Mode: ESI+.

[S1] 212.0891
strong (>30%): 130.0862 [C6H12NO2+ (C2H3NaO2 lost)]
medium (5-30%): 212.0890 [precursor] 131.0896 88.0762 [C4H10NO+]
weak (<5%): 195.1347 172.0767 145.0444 95.0867 91.0553 86.0613 83.0864 81.0708
Assignment: Likely formula C8H15NO4 ([M+Na]+, ion C8H15NNaO4+). Likely class: Carboxylic acids and derivatives. This ion alone may not settle the call. Observed at 5.1 min.

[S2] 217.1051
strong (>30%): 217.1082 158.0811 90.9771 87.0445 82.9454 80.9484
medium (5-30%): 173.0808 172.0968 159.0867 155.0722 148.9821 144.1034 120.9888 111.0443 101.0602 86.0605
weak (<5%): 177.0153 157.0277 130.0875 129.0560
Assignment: Small ions: 172.0968 C8H14NO3+, 158.0811 C7H12NO3+, 86.0605 C4H8NO+. Observed at 5.2 min.

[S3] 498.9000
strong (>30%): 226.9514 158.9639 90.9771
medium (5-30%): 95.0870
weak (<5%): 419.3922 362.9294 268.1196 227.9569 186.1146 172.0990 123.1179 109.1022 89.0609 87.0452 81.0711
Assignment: Likely salt cluster ion: C7H3O10F6Na6+. Observed at 5.2 min.

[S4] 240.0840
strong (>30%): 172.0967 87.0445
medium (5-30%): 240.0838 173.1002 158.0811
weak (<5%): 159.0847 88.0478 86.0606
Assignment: Small ions: 172.0967 C8H14NO3+, 158.0811 C7H12NO3+, 87.0445 C4H7O2+. Candidate ion formulas, none certain: C9H15NNaO5+ 0.21. Observed at 5.2 min.

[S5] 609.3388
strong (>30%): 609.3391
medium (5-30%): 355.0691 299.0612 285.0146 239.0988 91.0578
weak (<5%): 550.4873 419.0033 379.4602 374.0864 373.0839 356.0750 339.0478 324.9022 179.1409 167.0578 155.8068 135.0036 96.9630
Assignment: Likely siloxane background ion. Observed at 5.2 min.

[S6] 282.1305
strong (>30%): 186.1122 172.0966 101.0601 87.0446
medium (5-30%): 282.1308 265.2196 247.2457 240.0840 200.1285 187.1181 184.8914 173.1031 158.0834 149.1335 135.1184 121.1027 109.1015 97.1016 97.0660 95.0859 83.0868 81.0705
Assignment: Losses from the precursor: C3H6 to 240.0840. Small ions: 173.1031 C6H13N4O2+, 172.0966 C8H14NO3+, 109.1015 C8H13+, 101.0601 C5H9O2+, 97.1016 C7H13+, 95.0859 C7H11+, 87.0446 C4H7O2+, 81.0705 C6H9+. Observed at 5.2 min.

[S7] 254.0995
strong (>30%): 172.0966 [C8H14NO3+ (C2H3NaO2 lost)] 87.0445 [C4H7O2+]
medium (5-30%): 254.0995 [precursor] 194.0786 [C8H13NNaO3+ (C2H4O2 lost)] 186.1123 [C9H16NO3+ (CHNaO2 lost)] 173.1002
weak (<5%): 101.0601 88.0479 86.0605
Assignment: Tentatively 2-[acetyl(2-acetyloxyethyl)amino]ethyl acetate, CC(=O)OCCN(CCOC(C)=O)C(C)=O (C10H17NO5, [M+Na]+). Observed at 5.2 min.
Candidates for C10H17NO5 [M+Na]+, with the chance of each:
  65% 2-[acetyl(2-acetyloxyethyl)amino]ethyl acetate, CC(=O)OCCN(CCOC(C)=O)C(C)=O
  35% something else

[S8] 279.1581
strong (>30%): 172.0966 149.0233 [C8H5O3+]
medium (5-30%): 279.1578 [precursor] 240.0838 158.0811 150.0268 87.0445 [C4H7O2+]
weak (<5%): 219.0603 95.0870
Assignment: Likely formula C16H22O4 ([M+H]+, ion C16H23O4+). Likely class: Benzene and substituted derivatives. Observed at 5.3 min.
Candidates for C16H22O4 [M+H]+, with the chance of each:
  26% Dibutyl phthalate, CCCCOC(=O)c1ccccc1C(=O)OCCCC
  3% Diisobutyl phthalate, CC(C)COC(=O)c1ccccc1C(=O)OCC(C)C
  71% something else

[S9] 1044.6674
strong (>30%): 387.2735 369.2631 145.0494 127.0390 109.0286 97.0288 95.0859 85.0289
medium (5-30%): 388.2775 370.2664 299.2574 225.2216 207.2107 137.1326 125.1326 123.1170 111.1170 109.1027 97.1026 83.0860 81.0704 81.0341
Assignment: Small ions: 137.1326 C10H17+, 127.0390 C6H7O3+, 125.1326 C9H17+, 123.1170 C9H15+, 111.1170 C8H15+, 109.0286 C6H5O2+, 97.0288 C5H5O2+, 95.0859 C7H11+, 85.0289 C4H5O2+, 83.0860 C6H11+, 81.0704 C6H9+, 81.0341 C5H5O+. Observed at 5.3 min.

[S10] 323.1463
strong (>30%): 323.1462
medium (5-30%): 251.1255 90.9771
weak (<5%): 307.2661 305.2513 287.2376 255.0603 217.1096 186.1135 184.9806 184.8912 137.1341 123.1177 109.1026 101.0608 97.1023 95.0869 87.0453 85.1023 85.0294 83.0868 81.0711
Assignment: Tentative composition C15H24NaO6+. A better scan would help confirm this. Observed at 5.3 min.

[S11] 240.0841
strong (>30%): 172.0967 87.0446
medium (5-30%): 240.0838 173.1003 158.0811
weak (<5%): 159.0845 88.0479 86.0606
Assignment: Small ions: 172.0967 C8H14NO3+, 158.0811 C7H12NO3+, 87.0446 C4H7O2+. Candidate ion formulas, none certain: C9H15NNaO5+ 0.34. Observed at 5.3 min.

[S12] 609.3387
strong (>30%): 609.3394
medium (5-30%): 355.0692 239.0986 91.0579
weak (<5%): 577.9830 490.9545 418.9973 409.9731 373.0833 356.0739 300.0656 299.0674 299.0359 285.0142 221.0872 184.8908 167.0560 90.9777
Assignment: Likely siloxane background ion. Observed at 5.3 min.

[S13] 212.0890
strong (>30%): 130.0863 [C6H12NO2+ (C2H3NaO2 lost)]
medium (5-30%): 212.0924 145.0443 131.0898 88.0761 [C4H10NO+] 86.0614
weak (<5%): 172.0778 141.0667 129.0492 109.1022 95.0865 85.0293 83.0867
Assignment: Likely formula C8H15NO4 ([M+Na]+, ion C8H15NNaO4+). Likely class: Carboxylic acids and derivatives. This ion alone may not settle the call. Observed at 5.3 min.

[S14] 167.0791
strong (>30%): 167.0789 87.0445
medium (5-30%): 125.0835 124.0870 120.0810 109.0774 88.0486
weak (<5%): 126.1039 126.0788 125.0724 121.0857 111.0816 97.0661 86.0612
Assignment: Small ions: 87.0445 C4H7O2+. Observed at 5.3 min.

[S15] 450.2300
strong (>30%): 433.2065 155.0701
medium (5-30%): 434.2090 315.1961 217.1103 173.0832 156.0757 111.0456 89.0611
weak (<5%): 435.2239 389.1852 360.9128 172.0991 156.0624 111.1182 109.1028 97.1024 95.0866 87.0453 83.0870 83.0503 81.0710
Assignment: Small ions: 155.0701 C8H11O3+. Candidate ion formulas, none certain: C23H34FN3O3P+ 0.96. Top candidate: [M+H]+ of C23H33FN3O3P. Observed at 5.3 min.

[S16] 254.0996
strong (>30%): 172.0966 [C8H14NO3+ (C2H3NaO2 lost)] 87.0445 [C4H7O2+]
medium (5-30%): 254.0994 [precursor] 194.0786 [C8H13NNaO3+ (C2H4O2 lost)] 186.1123 [C9H16NO3+ (CHNaO2 lost)] 173.1002
weak (<5%): 101.0600 88.0478 86.0605
Assignment: Tentatively 2-[acetyl(2-acetyloxyethyl)amino]ethyl acetate, CC(=O)OCCN(CCOC(C)=O)C(C)=O (C10H17NO5, [M+Na]+). Observed at 5.3 min.
Candidates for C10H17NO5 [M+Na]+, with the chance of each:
  65% 2-[acetyl(2-acetyloxyethyl)amino]ethyl acetate, CC(=O)OCCN(CCOC(C)=O)C(C)=O
  35% something else

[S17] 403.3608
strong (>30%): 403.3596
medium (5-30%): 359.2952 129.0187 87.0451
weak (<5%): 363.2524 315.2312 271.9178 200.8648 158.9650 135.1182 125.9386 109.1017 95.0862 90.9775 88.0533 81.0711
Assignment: Small ions: 129.0187 C5H5O4+, 109.1017 C8H13+. Observed at 5.4 min.

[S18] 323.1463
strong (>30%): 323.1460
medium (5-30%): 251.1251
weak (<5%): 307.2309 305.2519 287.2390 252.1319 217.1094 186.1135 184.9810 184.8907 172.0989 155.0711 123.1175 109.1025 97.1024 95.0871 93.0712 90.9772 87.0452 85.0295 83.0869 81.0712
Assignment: Tentative composition C15H24NaO6+. Observed at 5.4 min.

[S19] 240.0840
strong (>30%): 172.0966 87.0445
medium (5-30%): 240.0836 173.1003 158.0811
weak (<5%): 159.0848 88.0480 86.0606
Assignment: Small ions: 172.0966 C8H14NO3+, 158.0811 C7H12NO3+, 87.0445 C4H7O2+. Candidate ion formulas, none certain: C9H15NNaO5+ 0.35. Observed at 5.4 min.

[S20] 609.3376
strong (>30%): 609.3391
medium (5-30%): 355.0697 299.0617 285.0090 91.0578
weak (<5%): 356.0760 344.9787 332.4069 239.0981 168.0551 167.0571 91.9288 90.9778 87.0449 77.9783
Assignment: Likely siloxane background ion. Observed at 5.4 min.

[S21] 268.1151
strong (>30%): 186.1123 [C9H16NO3+ (C2H3NaO2 lost)] 172.0967 [C8H14NO3+ (C3H5NaO2 lost)] 101.0600 [C5H9O2+] 87.0445 [C4H7O2+]
medium (5-30%): 268.1150 [precursor] 208.0942 [C9H15NNaO3+ (C2H4O2 lost)] 187.1157 173.1002 98.9846 90.9771
weak (<5%): 194.0785 [C8H13NNaO3+ (C3H6O2 lost)] 158.9640 102.0633 95.0860 88.0479 86.0605
Assignment: Likely formula C11H19NO5 ([M+Na]+, ion C11H19NNaO5+). This ion alone may not settle the call. Observed at 5.4 min.

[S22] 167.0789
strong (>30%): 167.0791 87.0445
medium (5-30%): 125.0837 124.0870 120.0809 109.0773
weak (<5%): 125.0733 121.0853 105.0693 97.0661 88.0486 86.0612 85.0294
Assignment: Small ions: 87.0445 C4H7O2+. Observed at 5.4 min.

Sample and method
Source: Rothia sp.
Acquired on: Q-Exactive
Preparation in this study: Methanol extracts of Rothia isolates analysed by non-targeted LC-MS/MS on a Q-Exactive.
Strain: isolate 4
Extract: methanol
Title: Rothia Isolates
